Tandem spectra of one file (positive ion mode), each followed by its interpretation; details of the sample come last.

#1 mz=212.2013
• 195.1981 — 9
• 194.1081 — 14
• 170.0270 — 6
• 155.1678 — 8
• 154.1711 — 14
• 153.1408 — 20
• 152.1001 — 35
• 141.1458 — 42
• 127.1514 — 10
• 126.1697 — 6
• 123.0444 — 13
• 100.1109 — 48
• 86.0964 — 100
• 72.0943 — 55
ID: Best ion formula, uncertain: C13H26NO+. It comes off at 32.9 min.

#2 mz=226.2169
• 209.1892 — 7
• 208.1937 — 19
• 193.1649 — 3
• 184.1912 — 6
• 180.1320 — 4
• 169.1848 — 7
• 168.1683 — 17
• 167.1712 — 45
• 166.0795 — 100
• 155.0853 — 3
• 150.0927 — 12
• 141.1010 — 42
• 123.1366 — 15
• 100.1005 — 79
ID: Best ion formula, uncertain: C14H28NO+. A better scan would help confirm this. Some main peaks are unassigned, so the spectrum may be mixed. It comes off at 32.3 min.

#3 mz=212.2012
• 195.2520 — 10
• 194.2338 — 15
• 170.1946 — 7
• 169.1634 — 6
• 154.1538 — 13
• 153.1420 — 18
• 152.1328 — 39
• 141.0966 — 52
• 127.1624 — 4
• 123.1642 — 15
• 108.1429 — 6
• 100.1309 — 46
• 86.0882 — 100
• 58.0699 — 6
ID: Best ion formula, uncertain: C13H26NO+. Some main peaks are unassigned, so the spectrum may be mixed. It comes off at 32.3 min.

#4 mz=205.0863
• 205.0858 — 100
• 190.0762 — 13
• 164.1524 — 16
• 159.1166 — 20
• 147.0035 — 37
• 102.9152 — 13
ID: Best ion formula, uncertain: C12H13O3+. A better scan would help confirm this. It comes off at 32.1 min.

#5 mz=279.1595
• 260.0481 — 2
• 241.9582 — 1
• 165.2076 — 1
• 161.1347 — 1
• 151.9847 — 2
• 149.0237 — 100 C8H5O3+ (loss of C8H18O)
• 137.8816 — 1
• 134.9822 — 1
ID: [M+H]+ of C16H22O4; a weak lead is Dibutyl phthalate, CCCCOC(=O)c1ccccc1C(=O)OCCCC or something close to it. Class: Benzene and substituted derivatives. (p = 0.52). It comes off at 32.1 min.
Candidates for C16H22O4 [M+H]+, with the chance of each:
  Dibutyl phthalate, CCCCOC(=O)c1ccccc1C(=O)OCCCC 0.52
  Diisobutyl phthalate, CC(C)COC(=O)c1ccccc1C(=O)OCC(C)C 0.06
  Octyl hydrogen phthalate, CCCCCCCCOC(=O)c1ccccc1C(=O)O 0.05
  none of these 0.37

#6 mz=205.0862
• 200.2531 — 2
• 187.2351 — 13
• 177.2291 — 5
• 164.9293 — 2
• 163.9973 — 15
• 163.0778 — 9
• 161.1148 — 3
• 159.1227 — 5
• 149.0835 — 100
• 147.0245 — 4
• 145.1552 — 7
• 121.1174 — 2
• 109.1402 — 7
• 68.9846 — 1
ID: Ion formula C12H13O3+; adduct and structure open. A better scan would help confirm this. Some main peaks are unassigned, so the spectrum may be mixed. It comes off at 32.6 min.

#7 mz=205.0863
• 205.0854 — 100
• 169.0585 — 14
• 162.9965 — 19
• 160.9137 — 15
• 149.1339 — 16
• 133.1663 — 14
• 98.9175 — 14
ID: Best ion formula, uncertain: C12H13O3+. A better scan would help confirm this. It comes off at 31.9 min.

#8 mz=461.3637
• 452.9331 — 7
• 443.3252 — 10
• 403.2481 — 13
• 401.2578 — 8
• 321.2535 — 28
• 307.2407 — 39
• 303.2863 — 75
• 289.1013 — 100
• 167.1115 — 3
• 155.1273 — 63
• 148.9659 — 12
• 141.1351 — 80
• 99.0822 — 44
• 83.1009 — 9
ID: Best ion formula, uncertain: C29H49O4+. A better scan would help confirm this. Some main peaks are unassigned, so the spectrum may be mixed. It comes off at 32.7 min.

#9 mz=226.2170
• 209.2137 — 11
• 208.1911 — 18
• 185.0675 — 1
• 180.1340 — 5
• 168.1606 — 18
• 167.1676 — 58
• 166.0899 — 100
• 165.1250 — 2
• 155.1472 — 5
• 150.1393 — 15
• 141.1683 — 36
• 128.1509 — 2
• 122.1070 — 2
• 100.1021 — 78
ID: Best ion formula, uncertain: C14H28NO+. A better scan would help confirm this. It comes off at 31.9 min.

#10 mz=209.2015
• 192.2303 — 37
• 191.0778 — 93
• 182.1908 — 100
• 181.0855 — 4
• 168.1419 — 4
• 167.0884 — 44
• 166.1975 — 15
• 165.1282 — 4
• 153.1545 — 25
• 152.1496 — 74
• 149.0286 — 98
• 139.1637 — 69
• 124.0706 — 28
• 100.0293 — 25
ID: Best ion formula, uncertain: C13H25N2+. A better scan would help confirm this. It comes off at 32.4 min.

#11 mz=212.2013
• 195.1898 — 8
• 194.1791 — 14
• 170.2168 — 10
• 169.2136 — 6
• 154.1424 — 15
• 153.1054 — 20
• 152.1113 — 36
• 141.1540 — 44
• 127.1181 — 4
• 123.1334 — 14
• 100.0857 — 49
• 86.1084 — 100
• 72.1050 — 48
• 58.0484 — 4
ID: Best ion formula, uncertain: C13H26NO+. It comes off at 31.9 min.

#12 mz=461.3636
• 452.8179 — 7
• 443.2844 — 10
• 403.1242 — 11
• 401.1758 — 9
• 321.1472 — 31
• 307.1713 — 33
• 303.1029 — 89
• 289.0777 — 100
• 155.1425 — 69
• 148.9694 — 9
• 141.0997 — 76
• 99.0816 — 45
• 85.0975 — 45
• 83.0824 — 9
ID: Best ion formula, uncertain: C29H49O4+. This ion alone may not settle the call. Some main peaks are unassigned, so the spectrum may be mixed. It comes off at 33.1 min.

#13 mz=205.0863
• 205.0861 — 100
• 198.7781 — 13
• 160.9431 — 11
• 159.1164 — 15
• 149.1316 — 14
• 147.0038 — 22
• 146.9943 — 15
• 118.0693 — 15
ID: Best ion formula, uncertain: C12H13O3+. A better scan would help confirm this. It comes off at 32.2 min.

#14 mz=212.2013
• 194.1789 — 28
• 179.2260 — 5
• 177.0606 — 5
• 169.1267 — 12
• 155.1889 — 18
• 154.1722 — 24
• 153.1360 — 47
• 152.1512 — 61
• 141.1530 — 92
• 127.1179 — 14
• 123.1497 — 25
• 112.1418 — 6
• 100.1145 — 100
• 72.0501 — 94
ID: Best ion formula, uncertain: C13H26NO+. A better scan would help confirm this. Some main peaks are unassigned, so the spectrum may be mixed. It comes off at 32.1 min.

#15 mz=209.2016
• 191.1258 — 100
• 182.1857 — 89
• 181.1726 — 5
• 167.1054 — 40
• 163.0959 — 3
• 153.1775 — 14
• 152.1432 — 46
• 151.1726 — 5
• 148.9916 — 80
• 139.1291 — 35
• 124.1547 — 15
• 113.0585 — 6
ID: Best ion formula, uncertain: C13H25N2+. A better scan would help confirm this. It comes off at 31.8 min.

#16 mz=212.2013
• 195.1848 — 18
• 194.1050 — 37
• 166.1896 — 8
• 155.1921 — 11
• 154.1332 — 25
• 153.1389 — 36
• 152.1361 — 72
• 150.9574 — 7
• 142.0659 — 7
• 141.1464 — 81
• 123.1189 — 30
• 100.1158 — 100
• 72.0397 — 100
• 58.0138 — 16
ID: Best ion formula, uncertain: C13H26NO+. Some main peaks are unassigned, so the spectrum may be mixed. It comes off at 32.7 min.

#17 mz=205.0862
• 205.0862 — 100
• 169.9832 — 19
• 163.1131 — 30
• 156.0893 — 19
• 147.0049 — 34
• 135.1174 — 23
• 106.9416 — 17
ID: Best ion formula, uncertain: C12H13O3+. A better scan would help confirm this. It comes off at 32.6 min.

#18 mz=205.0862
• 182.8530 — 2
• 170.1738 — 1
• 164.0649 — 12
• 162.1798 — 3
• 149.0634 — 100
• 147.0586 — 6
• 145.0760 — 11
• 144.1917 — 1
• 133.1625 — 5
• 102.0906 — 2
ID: Best ion formula, uncertain: C12H13O3+. A better scan would help confirm this. Some main peaks are unassigned, so the spectrum may be mixed. It comes off at 33.0 min.

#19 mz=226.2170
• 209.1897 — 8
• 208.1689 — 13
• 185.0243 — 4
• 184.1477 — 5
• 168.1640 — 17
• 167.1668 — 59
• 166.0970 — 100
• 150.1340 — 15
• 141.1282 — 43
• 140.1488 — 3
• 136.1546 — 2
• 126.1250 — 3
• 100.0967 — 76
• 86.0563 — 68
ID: Best ion formula, uncertain: C14H28NO+. It comes off at 32.1 min.

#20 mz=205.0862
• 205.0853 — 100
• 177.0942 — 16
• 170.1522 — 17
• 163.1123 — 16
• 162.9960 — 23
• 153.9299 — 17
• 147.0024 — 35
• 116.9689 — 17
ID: Best ion formula, uncertain: C12H13O3+. A better scan would help confirm this. It comes off at 33.2 min.

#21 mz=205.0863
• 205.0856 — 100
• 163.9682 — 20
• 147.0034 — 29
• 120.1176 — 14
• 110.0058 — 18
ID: Best ion formula, uncertain: C12H13O3+. A better scan would help confirm this. It comes off at 32.8 min.

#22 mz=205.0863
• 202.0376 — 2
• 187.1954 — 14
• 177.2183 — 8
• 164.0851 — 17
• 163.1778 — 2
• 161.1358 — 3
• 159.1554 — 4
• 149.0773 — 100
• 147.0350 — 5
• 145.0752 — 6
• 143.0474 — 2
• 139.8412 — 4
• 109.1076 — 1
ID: Ion formula C12H13O3+; adduct and structure open. A better scan would help confirm this. Some main peaks are unassigned, so the spectrum may be mixed. It comes off at 32.2 min.

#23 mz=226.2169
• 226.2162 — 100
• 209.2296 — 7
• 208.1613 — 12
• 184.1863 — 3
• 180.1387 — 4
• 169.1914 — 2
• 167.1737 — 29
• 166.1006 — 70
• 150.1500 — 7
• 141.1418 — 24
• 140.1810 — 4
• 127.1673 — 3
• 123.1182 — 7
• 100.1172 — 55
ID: Best ion formula, uncertain: C14H28NO+. A better scan would help confirm this. Some main peaks are unassigned, so the spectrum may be mixed. It comes off at 33.2 min.

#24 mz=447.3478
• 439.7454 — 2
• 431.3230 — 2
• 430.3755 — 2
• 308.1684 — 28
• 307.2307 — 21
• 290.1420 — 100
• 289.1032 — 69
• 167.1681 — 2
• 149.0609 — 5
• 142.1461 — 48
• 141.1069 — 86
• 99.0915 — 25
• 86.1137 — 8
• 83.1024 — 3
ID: Best ion formula, uncertain: C28H47O4+. A better scan would help confirm this. Some main peaks are unassigned, so the spectrum may be mixed. It comes off at 32.0 min.

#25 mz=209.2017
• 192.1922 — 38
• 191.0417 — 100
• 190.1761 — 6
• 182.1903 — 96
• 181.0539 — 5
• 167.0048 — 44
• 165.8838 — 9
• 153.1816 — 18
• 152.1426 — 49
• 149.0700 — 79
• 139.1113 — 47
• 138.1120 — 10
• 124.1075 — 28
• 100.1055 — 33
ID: Best ion formula, uncertain: C13H25N2+. A better scan would help confirm this. It comes off at 32.2 min.

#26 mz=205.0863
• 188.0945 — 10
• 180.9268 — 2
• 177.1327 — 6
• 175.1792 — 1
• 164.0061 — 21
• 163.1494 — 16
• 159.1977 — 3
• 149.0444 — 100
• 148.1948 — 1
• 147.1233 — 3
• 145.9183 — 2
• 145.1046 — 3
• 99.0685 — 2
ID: Best ion formula, uncertain: C12H13O3+. A better scan would help confirm this. Some main peaks are unassigned, so the spectrum may be mixed. It comes off at 32.4 min.

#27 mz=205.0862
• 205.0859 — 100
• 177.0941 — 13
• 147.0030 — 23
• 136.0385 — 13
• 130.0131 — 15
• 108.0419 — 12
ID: Best ion formula, uncertain: C12H13O3+. A better scan would help confirm this. It comes off at 33.0 min.

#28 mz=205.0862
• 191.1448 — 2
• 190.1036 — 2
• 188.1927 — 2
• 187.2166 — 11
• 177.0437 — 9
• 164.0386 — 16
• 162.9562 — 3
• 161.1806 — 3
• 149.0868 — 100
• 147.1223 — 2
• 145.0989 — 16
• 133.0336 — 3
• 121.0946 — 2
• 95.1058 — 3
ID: Best ion formula, uncertain: C12H13O3+. A better scan would help confirm this. Some main peaks are unassigned, so the spectrum may be mixed. It comes off at 33.2 min.

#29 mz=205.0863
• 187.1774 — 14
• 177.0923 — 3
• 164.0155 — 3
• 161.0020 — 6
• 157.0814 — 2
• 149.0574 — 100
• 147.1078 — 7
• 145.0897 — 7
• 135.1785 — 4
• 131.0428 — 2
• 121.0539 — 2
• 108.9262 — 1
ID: Ion formula C12H13O3+; adduct and structure open. A better scan would help confirm this. Some main peaks are unassigned, so the spectrum may be mixed. It comes off at 32.1 min.

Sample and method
Source: Homo sapiens
Instrument: LTQ Velos ETD
Material: cerebrospinal fluid
Clinical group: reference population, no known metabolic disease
Method: LC-MS/MS lipidomics, positive mode
Data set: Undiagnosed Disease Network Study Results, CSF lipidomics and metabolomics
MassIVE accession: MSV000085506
